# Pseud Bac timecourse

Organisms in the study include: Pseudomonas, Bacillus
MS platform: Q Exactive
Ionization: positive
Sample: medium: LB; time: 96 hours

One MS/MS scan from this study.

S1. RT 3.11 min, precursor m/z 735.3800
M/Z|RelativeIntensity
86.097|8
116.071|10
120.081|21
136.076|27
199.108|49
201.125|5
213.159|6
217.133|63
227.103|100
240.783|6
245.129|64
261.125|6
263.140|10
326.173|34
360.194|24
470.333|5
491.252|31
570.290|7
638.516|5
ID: By mass alone: 136.076 C8H10NO+, 120.081 C8H10N+, 116.071 C5H10NO2+, 86.097 C5H12N+. No confident formula. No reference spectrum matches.
